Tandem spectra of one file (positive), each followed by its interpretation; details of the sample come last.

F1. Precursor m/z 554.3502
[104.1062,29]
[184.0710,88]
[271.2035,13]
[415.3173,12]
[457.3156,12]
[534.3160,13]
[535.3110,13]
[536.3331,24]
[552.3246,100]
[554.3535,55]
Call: By mass alone: 104.1062 C5H14NO+. No confident formula. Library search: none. Retention 6.4 min.

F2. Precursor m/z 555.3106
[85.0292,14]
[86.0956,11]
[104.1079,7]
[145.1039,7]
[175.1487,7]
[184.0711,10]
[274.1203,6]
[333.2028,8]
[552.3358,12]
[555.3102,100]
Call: By mass alone: 86.0956 C5H12N+, 85.0292 C4H5O2+. No confident formula. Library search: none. Retention 6.8 min.

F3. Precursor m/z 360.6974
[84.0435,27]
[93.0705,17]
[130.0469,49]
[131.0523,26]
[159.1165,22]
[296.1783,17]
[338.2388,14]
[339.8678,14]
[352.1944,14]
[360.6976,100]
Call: By mass alone: 159.1165 C12H15+, 93.0705 C7H9+. No confident formula. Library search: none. Retention 6.9 min.

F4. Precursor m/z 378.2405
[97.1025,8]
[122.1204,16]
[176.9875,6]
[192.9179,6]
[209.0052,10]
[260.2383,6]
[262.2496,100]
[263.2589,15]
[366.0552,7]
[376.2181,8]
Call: The ion is C18H37NO5P+. Retention 7.2 min.

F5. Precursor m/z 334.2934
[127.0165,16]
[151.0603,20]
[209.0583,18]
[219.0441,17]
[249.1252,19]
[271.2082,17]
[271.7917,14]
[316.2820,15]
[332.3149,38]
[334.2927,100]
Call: Losses from the precursor: H2O to 316.2820. No confident formula. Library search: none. Retention 7.2 min.

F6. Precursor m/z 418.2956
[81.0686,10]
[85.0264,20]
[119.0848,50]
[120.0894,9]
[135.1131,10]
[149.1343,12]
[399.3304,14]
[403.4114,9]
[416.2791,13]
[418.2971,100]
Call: By mass alone: 119.0848 C9H11+. Tentative formulas, best first: C25H40NO4+ (45% of fragment height). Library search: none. Retention 7.6 min.

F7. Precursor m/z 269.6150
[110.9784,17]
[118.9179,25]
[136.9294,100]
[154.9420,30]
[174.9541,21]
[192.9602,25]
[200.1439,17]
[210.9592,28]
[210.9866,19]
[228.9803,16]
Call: No confident formula. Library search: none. Retention 7.8 min.

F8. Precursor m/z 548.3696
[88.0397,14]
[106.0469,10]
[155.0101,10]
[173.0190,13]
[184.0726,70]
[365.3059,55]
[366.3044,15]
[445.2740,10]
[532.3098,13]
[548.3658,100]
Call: A weak lead: LPC 20:2, C28H54NO7P, [M+H]+. Confidence 0.65. Retention 8.9 min.
Annotated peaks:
88.0397 = C3H6NO2+
173.0190 = C3H10O6P+
548.3658 = C28H55NO7P+ (precursor)

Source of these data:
Organism: Mus musculus
Instrument: maXis
Project: CalTech murine model autism study
Tags: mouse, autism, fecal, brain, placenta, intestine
